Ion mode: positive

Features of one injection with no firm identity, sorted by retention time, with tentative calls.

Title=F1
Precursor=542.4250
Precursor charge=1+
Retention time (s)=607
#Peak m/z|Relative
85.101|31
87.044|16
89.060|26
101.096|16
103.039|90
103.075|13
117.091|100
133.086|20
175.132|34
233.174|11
Likely formula C27H56O9 ([M+NH4]+, ion C27H60NO9+).
Assigned peaks: m/z 85.101 C6H13+ | m/z 87.044 C4H7O2+ | m/z 89.060 C4H9O2+ | m/z 101.096 C6H13O+ | m/z 103.039 C4H7O3+ | m/z 103.075 C5H11O2+ | m/z 117.091 C6H13O2+ | m/z 175.132 C9H19O3+ | m/z 233.174 C12H25O4+

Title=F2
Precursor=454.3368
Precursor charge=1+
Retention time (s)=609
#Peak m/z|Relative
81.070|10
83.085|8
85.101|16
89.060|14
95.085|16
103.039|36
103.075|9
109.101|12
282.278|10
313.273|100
Tentatively CCCCCCCCCCOCCOCCOCCOCCOCCOCC(=O)O or a related isomer (C22H44O8, [M+NH4]+). This scan alone may not settle the call.
Assigned peaks: m/z 81.070 C6H9+ | m/z 83.085 C6H11+ | m/z 85.101 C6H13+ | m/z 89.060 C4H9O2+ | m/z 95.085 C7H11+ | m/z 103.039 C4H7O3+ | m/z 103.075 C5H11O2+ | m/z 109.101 C8H13+ | m/z 313.273 C19H37O3+
Structure candidates for C22H44O8 [M+NH4]+, most likely first: CCCCCCCCCCOCCOCCOCCOCCOCCOCC(=O)O 0.51 | not listed 0.49

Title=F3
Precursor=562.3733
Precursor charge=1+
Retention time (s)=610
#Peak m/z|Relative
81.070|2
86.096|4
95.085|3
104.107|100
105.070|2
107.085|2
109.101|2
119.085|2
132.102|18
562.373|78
Best ion formula, uncertain: C32H52NO7+.
Assigned peaks: m/z 104.107 C5H14NO+ | m/z 132.102 C6H14NO2+ | m/z 562.373 precursor

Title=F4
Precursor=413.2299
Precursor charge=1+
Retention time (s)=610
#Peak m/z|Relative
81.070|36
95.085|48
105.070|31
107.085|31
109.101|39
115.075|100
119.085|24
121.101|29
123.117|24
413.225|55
Small ions: 123.117 C9H15+, 119.085 C9H11+, 115.075 C6H11O2+, 109.101 C8H13+, 107.085 C8H11+, 105.070 C8H9+, 95.085 C7H11+, 81.070 C6H9+.

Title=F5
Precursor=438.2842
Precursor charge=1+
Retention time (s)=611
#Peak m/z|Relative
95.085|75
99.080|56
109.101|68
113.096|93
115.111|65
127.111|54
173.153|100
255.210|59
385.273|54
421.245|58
Likely formula C24H36O6 ([M+NH4]+, ion C24H40NO6+).
Assigned peaks: m/z 95.085 C7H11+ | m/z 99.080 C6H11O+ | m/z 109.101 C8H13+ | m/z 113.096 C7H13O+ | m/z 115.111 C7H15O+ | m/z 127.111 C8H15O+ | m/z 173.153 C10H21O2+ | m/z 255.210 C19H27+

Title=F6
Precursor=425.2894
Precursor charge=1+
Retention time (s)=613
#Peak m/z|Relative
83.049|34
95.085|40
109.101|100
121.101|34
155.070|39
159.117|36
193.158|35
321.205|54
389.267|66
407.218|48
Likely formula C24H40O6 ([M+H]+, ion C24H41O6+).
Assigned peaks: m/z 83.049 C5H7O+ | m/z 95.085 C7H11+ | m/z 109.101 C8H13+ | m/z 155.070 C8H11O3+ | m/z 193.158 C13H21O+ | m/z 321.205 C19H29O4+ | m/z 389.267 C24H37O4+ loss of 2 H2O

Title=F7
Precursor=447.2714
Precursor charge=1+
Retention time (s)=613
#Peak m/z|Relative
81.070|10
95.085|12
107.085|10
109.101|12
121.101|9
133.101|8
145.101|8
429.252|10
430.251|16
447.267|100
Small ions: 109.101 C8H13+, 107.085 C8H11+, 95.085 C7H11+, 81.070 C6H9+.

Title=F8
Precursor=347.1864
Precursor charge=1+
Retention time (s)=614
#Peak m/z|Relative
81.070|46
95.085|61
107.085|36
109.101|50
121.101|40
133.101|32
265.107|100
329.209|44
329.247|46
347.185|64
Formula candidates: C21H23N4O+ 0.37. Small ions: 109.101 C8H13+, 107.085 C8H11+, 95.085 C7H11+, 81.070 C6H9+.

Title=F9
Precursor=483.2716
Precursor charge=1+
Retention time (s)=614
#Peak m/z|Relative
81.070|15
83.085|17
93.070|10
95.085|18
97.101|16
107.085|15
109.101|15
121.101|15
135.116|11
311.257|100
Likely formula C22H43O9P ([M+H]+, ion C22H44O9P+).
Assigned peaks: m/z 81.070 C6H9+ | m/z 83.085 C6H11+ | m/z 93.070 C7H9+ | m/z 95.085 C7H11+ | m/z 97.101 C7H13+ | m/z 107.085 C8H11+ | m/z 109.101 C8H13+ | m/z 135.116 C10H15+ | m/z 311.257 C19H35O3+

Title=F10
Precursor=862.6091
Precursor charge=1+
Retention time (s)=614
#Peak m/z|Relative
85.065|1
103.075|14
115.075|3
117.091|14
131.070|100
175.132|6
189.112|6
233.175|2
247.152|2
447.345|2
Best ion formula, uncertain: C42H88NO16+.
Assigned peaks: m/z 103.075 C5H11O2+ | m/z 117.091 C6H13O2+ | m/z 131.070 C6H11O3+ | m/z 175.132 C9H19O3+ | m/z 189.112 C9H17O4+
Structure candidates for C42H84O16 [M+NH4]+, most likely first: CC(O)COC(C)COC(C)COC(C)COC(C)COC(C)COC(C)COC(C)COC(C)COC(C)COC(C)COC(C)COC(C)COC(C)C(=O)O (in silico) 0.08 | CC(O)COC(C)COC(C)COC(C)COC(C)COC(C)COC(C)COC(C)COC(C)COC(C)COC(C)COC(C)COC(C)COCCC(=O)O 0.05 | not listed 0.87

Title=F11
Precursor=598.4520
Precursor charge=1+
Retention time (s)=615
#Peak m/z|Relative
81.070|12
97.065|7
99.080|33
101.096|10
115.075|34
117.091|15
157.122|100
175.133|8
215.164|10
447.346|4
Likely formula C30H60O10 ([M+NH4]+, ion C30H64NO10+).
Assigned peaks: m/z 81.070 C6H9+ | m/z 97.065 C6H9O+ | m/z 99.080 C6H11O+ | m/z 101.096 C6H13O+ | m/z 115.075 C6H11O2+ | m/z 117.091 C6H13O2+ | m/z 157.122 C9H17O2+ | m/z 175.133 C9H19O3+ | m/z 215.164 C12H23O3+
Structure candidates for C30H60O10 [M+NH4]+, most likely first: C=CCOCC(C)OCC(C)OCC(C)OCC(C)OCC(C)OCC(C)OCC(C)OCC(C)OCC(C)O (in silico) 0.16 | C=CCOC(C)COC(C)COC(C)COC(C)COC(C)COC(C)COC(C)COC(C)COC(C)CO (in silico) 0.04 | 1,5,9,13,17,21,25,29,33,37-decaoxacyclotetracontane, C1COCCCOCCCOCCCOCCCOCCCOCCCOCCCOCCCOCCCOC1 0.03 | not listed 0.77

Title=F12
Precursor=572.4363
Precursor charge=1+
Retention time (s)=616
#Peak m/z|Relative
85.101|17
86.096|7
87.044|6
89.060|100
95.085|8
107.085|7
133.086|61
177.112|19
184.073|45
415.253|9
Small ions: 107.085 C8H11+, 95.085 C7H11+, 89.060 C4H9O2+, 87.044 C4H7O2+, 86.096 C5H12N+, 85.101 C6H13+. Often a marker: 89.060 (polyethylene glycol unit); isomers are possible.

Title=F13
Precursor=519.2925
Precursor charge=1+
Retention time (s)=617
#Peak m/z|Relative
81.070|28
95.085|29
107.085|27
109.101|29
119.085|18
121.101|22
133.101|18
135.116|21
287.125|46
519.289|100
Likely formula C27H44O8 ([M+Na]+, ion C27H44NaO8+). This scan alone may not settle the call.
Assigned peaks: m/z 81.070 C6H9+ | m/z 95.085 C7H11+ | m/z 107.085 C8H11+ | m/z 109.101 C8H13+ | m/z 119.085 C9H11+ | m/z 135.116 C10H15+ | m/z 287.125 C15H20NaO4+ | m/z 519.289 precursor

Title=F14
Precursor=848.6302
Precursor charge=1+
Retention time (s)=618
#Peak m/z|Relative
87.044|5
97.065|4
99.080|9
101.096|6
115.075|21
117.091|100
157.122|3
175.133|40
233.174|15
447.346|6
Likely CC(O)COC(C)COC(C)COC(C)COC(C)COC(C)COC(C)COC(C)COC(C)COC(C)COC(C)COC(C)COC(C)COC(C)CO (C42H86O15, [M+NH4]+). Likely class: Organooxygen compounds.
Assigned peaks: m/z 87.044 C4H7O2+ | m/z 99.080 C6H11O+ | m/z 101.096 C6H13O+ | m/z 115.075 C6H11O2+ | m/z 117.091 C6H13O2+ | m/z 175.133 C9H19O3+ | m/z 233.174 C12H25O4+ | m/z 447.346 C28H47O4+
Structure candidates for C42H86O15 [M+NH4]+, most likely first: CC(O)COC(C)COC(C)COC(C)COC(C)COC(C)COC(C)COC(C)COC(C)COC(C)COC(C)COC(C)COC(C)COC(C)CO 0.78 | not listed 0.22

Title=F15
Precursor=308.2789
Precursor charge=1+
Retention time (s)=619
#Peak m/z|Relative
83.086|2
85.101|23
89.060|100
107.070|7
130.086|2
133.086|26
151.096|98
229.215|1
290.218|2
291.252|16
Tentatively 2-[2-(2-decoxyethoxy)ethoxy]ethanol, CCCCCCCCCCOCCOCCOCCO or a related isomer (C16H34O4, [M+NH4]+). Likely class: Organooxygen compounds.
Assigned peaks: m/z 85.101 C6H13+ | m/z 107.070 C4H11O3+ | m/z 151.096 C6H15O4+ | m/z 291.252 C16H35O4+ loss of NH3
Structure candidates for C16H34O4 [M+NH4]+, most likely first: 2-[2-(2-decoxyethoxy)ethoxy]ethanol, CCCCCCCCCCOCCOCCOCCO 0.56 | 2-[2-[2-(8-methylnonoxy)ethoxy]ethoxy]ethanol, CC(C)CCCCCCCOCCOCCOCCO 0.11 | not listed 0.33

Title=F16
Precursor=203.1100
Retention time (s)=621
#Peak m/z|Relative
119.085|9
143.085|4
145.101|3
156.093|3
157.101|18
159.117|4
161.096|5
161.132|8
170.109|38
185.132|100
Unknown.

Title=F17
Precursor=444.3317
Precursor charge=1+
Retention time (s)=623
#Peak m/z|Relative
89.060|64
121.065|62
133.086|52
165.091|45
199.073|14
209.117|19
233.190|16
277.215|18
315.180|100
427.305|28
Likely CC(C)(C)CC(C)(C)c1ccc(OCCOCCOCCOCCOCCO)cc1 (C24H42O6, [M+NH4]+).
Assigned peaks: m/z 121.065 C8H9O+ | m/z 165.091 C10H13O2+ | m/z 209.117 C12H17O3+ | m/z 233.190 C16H25O+ (piece *CCOc1ccc(C(C)(C)CC(C)(C)C)cc1) | m/z 315.180 C16H27O6+ (piece *c1ccc(OCCOCCOCCOCCOCCO)cc1) | m/z 427.305 C24H43O6+ loss of NH3
Structure candidates for C24H42O6 [M+NH4]+, most likely first: CC(C)(C)CC(C)(C)c1ccc(OCCOCCOCCOCCOCCO)cc1 0.76 | not listed 0.24

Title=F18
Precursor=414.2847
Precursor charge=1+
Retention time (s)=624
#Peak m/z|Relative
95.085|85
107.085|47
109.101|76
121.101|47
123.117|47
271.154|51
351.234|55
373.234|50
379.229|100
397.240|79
Small ions: 123.117 C9H15+, 109.101 C8H13+, 107.085 C8H11+, 95.085 C7H11+.

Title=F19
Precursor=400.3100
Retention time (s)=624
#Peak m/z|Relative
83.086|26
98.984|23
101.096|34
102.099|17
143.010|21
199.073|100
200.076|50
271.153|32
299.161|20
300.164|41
Small ions: 101.096 C6H13O+, 83.086 C6H11+.

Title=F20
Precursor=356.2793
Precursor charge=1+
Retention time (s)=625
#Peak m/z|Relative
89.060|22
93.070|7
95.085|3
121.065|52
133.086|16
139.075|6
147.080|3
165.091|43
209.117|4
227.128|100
Tentatively CC(C)(C)CC(C)(C)c1ccc(OCCOCCOCCO)cc1 (C20H34O4, [M+NH4]+).
Assigned peaks: m/z 93.070 C7H9+ | m/z 121.065 C8H9O+ | m/z 139.075 C8H11O2+ | m/z 165.091 C10H13O2+ | m/z 227.128 C12H19O4+
Structure candidates for C20H34O4 [M+NH4]+, most likely first: CC(C)(C)CC(C)(C)c1ccc(OCCOCCOCCO)cc1 0.63 | CCCCCC(C)(C)c1ccc(OCCOCCOCCO)cc1 0.06 | not listed 0.31

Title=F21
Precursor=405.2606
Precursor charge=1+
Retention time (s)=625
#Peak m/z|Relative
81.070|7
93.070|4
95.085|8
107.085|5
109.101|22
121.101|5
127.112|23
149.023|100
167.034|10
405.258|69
Likely formula C22H38O5 ([M+Na]+, ion C22H38NaO5+). This scan alone may not settle the call.
Assigned peaks: m/z 81.070 C6H9+ | m/z 93.070 C7H9+ | m/z 95.085 C7H11+ | m/z 107.085 C8H11+ | m/z 109.101 C8H13+ | m/z 127.112 C8H15O+ | m/z 149.023 C8H5O3+ | m/z 167.034 C8H7O4+ | m/z 405.258 precursor

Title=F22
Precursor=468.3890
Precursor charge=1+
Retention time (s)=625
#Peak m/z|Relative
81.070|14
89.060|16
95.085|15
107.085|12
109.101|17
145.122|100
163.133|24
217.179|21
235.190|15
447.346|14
Likely formula C24H50O7 ([M+NH4]+, ion C24H54NO7+).
Assigned peaks: m/z 81.070 C6H9+ | m/z 95.085 C7H11+ | m/z 107.085 C8H11+ | m/z 109.101 C8H13+ | m/z 145.122 C8H17O2+ | m/z 163.133 C8H19O3+ | m/z 217.179 C12H25O3+ | m/z 235.190 C12H27O4+
Structure candidates for C24H50O7 [M+NH4]+, most likely first: OCCCCOCCCCOCCCCOCCCCOCCCCOCCCCO 0.28 | not listed 0.72

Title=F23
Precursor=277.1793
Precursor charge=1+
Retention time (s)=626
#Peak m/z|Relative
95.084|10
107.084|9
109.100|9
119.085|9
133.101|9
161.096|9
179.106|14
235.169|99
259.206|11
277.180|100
Likely formula C17H24O3 ([M+H]+, ion C17H25O3+).
Assigned peaks: m/z 119.085 C9H11+ | m/z 161.096 C11H13O+ | m/z 179.106 C11H15O2+ loss of C6H10O | m/z 235.169 C15H23O2+ loss of C2H2O | m/z 277.180 precursor

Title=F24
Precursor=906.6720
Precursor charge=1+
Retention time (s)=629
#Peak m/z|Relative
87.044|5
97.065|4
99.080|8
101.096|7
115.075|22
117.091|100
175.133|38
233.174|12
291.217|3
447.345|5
Likely CC(O)COC(C)COC(C)COC(C)COC(C)COC(C)COC(C)COC(C)COC(C)COC(C)COC(C)COC(C)COC(C)COC(C)COC(C)CO (C45H92O16, [M+NH4]+). Likely class: Organooxygen compounds.
Assigned peaks: m/z 87.044 C4H7O2+ | m/z 99.080 C6H11O+ | m/z 101.096 C6H13O+ | m/z 115.075 C6H11O2+ | m/z 117.091 C6H13O2+ | m/z 175.133 C9H19O3+ | m/z 233.174 C12H25O4+ | m/z 447.345 C28H47O4+
Structure candidates for C45H92O16 [M+NH4]+, most likely first: CC(O)COC(C)COC(C)COC(C)COC(C)COC(C)COC(C)COC(C)COC(C)COC(C)COC(C)COC(C)COC(C)COC(C)COC(C)CO 0.77 | not listed 0.23

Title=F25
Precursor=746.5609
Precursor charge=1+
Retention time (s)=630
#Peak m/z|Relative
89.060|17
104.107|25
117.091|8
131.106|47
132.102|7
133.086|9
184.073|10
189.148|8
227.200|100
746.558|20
Best ion formula, uncertain: C37H80NO13+. The call may need more than this one scan.
Assigned peaks: m/z 89.060 C4H9O2+ | m/z 117.091 C6H13O2+ | m/z 131.106 C7H15O2+ | m/z 189.148 C10H21O3+ | m/z 227.200 C14H27O2+ | m/z 746.558 precursor

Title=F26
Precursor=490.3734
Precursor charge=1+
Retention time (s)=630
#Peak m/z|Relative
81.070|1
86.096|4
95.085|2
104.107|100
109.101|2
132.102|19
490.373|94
[M+H]+ of C26H51NO7; probably LDGCC 16:0, CCCCCCCCCCCCCCCC(=O)OCC(O)COC(OCC[N+](C)(C)C)C(=O)[O-] or a near isomer.
Assigned peaks: m/z 104.107 C5H14NO+ | m/z 132.102 C6H14NO2+ | m/z 490.373 precursor
Structure candidates for C26H51NO7 [M+H]+, most likely first: LDGCC 16:0, CCCCCCCCCCCCCCCC(=O)OCC(O)COC(OCC[N+](C)(C)C)C(=O)[O-] 0.84 | not listed 0.16

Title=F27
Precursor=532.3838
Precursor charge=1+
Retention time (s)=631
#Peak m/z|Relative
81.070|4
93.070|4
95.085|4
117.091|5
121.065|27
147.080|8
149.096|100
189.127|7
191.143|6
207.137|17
Likely formula C28H50O8 ([M+NH4]+, ion C28H54NO8+). This scan alone may not settle the call.
Assigned peaks: m/z 81.070 C6H9+ | m/z 93.070 C7H9+ | m/z 95.085 C7H11+ | m/z 117.091 C6H13O2+ | m/z 121.065 C8H9O+ | m/z 147.080 C10H11O+ | m/z 149.096 C10H13O+ | m/z 189.127 C13H17O+ | m/z 191.143 C13H19O+ | m/z 207.137 C13H19O2+
Structure candidates for C28H50O8 [M+NH4]+, most likely first: CC(C)(C)CC(C)(C)c1ccc(OCCOCCOCCOCCOCCOCCOCCO)cc1 0.28 | not listed 0.72

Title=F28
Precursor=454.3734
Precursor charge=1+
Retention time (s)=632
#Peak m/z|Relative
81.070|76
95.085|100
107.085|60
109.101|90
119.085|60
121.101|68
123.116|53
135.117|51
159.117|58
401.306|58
Tentatively CCCCCCCCCCCOCCOCCOCCOCCOCCOCCO or a related isomer (C23H48O7, [M+NH4]+). Likely class: Organooxygen compounds. This scan alone may not settle the call.
Assigned peaks: m/z 81.070 C6H9+ | m/z 95.085 C7H11+ | m/z 107.085 C8H11+ | m/z 109.101 C8H13+ | m/z 119.085 C9H11+ | m/z 123.116 C9H15+ | m/z 135.117 C10H15+
Structure candidates for C23H48O7 [M+NH4]+, most likely first: CCCCCCCCCCCOCCOCCOCCOCCOCCOCCO 0.61 | not listed 0.39

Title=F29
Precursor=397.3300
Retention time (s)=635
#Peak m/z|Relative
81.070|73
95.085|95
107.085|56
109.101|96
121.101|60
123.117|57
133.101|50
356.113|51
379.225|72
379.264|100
Likely formula C24H44O4 ([M+H]+, ion C24H45O4+).
Assigned peaks: m/z 81.070 C6H9+ | m/z 95.085 C7H11+ | m/z 107.085 C8H11+ | m/z 109.101 C8H13+ | m/z 123.117 C9H15+

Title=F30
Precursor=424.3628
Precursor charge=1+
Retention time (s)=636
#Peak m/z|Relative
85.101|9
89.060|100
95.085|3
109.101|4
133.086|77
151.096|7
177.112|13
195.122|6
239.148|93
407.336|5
[M+NH4]+ of C22H46O6; probably Laureth-5, CCCCCCCCCCCCOCCOCCOCCOCCOCCO or a near isomer. Likely class: Organooxygen compounds.
Assigned peaks: m/z 85.101 C6H13+ | m/z 151.096 C6H15O4+ | m/z 195.122 C8H19O5+ | m/z 239.148 C10H23O6+ | m/z 407.336 C22H47O6+ loss of NH3
Structure candidates for C22H46O6 [M+NH4]+, most likely first: Laureth-5, CCCCCCCCCCCCOCCOCCOCCOCCOCCO 0.79 | not listed 0.21
